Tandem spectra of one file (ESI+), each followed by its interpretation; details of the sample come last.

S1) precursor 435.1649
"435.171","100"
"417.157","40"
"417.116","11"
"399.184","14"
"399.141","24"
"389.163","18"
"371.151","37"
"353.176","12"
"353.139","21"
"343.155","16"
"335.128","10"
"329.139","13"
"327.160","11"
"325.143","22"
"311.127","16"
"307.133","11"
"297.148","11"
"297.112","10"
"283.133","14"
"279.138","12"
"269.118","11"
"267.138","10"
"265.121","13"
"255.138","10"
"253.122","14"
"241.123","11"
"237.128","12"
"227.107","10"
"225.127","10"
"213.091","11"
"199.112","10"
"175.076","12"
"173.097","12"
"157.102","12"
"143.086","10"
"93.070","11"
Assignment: Fragments with one fitting formula: 157.102 C12H13+, 143.086 C11H11+, 93.070 C7H9+. No confident formula. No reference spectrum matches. tR 276 s.

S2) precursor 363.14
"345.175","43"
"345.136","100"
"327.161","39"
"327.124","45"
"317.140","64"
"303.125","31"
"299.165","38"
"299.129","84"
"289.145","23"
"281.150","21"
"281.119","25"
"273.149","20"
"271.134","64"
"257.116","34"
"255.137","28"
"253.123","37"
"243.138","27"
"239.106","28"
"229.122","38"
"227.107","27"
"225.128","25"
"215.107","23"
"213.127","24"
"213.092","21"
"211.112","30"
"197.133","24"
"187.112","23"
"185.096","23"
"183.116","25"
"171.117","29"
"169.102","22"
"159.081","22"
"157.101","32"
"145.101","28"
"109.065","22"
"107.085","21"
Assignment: Fragments with one fitting formula: 171.117 C13H15+, 169.102 C13H13+, 157.101 C12H13+, 145.101 C11H13+, 109.065 C7H9O+, 107.085 C8H11+. No confident formula. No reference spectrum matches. tR 276 s.

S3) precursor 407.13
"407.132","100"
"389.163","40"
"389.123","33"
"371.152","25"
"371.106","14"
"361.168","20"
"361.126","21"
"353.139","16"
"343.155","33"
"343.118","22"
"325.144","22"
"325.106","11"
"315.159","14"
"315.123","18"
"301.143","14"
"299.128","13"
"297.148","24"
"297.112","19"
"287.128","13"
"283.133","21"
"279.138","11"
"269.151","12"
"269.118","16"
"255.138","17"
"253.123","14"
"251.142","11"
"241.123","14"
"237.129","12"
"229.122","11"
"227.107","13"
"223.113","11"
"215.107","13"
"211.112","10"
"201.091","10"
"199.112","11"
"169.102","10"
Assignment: Likely calcium adduct ion: CaC18H27N2O4S+. tR 277 s.

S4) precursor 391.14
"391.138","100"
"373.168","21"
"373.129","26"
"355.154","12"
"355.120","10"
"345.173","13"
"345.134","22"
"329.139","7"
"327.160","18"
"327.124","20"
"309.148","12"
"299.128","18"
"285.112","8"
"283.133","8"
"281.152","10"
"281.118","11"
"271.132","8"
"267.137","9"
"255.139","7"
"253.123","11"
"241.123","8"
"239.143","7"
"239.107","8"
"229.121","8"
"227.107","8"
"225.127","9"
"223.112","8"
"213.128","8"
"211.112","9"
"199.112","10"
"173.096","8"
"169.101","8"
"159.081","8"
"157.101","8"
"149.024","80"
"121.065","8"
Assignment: Fragments with one fitting formula: 169.101 C13H13+, 157.101 C12H13+, 121.065 C8H9O+. No confident formula. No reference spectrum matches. tR 278 s.

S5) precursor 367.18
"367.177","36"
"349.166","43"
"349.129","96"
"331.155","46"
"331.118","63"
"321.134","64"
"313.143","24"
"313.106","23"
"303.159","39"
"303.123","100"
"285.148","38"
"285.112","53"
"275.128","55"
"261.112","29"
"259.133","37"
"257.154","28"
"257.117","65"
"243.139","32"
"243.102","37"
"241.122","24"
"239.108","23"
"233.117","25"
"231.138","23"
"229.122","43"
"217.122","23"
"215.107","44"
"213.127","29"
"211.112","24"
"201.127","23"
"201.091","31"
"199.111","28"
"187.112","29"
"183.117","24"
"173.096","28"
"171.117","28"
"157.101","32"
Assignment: Fragments with one fitting formula: 171.117 C13H15+, 157.101 C12H13+. No confident formula. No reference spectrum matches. tR 278 s.

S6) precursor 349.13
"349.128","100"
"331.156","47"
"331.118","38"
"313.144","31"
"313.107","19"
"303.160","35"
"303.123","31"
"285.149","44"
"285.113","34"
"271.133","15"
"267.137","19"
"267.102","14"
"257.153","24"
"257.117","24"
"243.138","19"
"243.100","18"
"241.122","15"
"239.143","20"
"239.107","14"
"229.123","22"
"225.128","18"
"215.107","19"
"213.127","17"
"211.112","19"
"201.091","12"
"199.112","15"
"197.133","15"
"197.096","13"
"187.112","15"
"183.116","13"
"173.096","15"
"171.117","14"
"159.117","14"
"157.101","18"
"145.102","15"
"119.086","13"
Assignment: Fragments with one fitting formula: 171.117 C13H15+, 159.117 C12H15+, 157.101 C12H13+, 145.102 C11H13+, 119.086 C9H11+. No confident formula. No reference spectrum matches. tR 279 s.

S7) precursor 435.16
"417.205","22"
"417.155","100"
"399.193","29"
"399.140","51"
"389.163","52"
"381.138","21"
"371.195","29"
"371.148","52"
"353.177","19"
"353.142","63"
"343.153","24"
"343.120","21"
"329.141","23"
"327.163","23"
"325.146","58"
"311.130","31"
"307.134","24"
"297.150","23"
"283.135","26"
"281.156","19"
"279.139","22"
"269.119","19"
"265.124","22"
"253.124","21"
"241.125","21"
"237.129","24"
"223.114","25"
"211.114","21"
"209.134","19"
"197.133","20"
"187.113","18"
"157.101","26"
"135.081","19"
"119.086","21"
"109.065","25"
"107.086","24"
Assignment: Fragments with one fitting formula: 157.101 C12H13+, 135.081 C9H11O+, 109.065 C7H9O+, 107.086 C8H11+. No confident formula. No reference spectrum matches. tR 283 s.

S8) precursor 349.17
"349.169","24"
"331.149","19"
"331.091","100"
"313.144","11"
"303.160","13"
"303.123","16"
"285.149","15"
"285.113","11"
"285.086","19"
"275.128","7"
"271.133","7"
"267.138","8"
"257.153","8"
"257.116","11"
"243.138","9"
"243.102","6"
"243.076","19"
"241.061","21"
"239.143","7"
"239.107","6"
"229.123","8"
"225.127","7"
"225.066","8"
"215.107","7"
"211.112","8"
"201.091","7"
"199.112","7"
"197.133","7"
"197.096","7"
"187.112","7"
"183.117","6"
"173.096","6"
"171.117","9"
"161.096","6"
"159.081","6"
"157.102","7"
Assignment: Fragments with one fitting formula: 171.117 C13H15+, 157.102 C12H13+. No confident formula. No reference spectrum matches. tR 284 s.

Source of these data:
Source given for the study: environmental samples
Instrument: Q Exactive
Extract: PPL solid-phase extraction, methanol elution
Material: seawater dissolved organic matter
Method: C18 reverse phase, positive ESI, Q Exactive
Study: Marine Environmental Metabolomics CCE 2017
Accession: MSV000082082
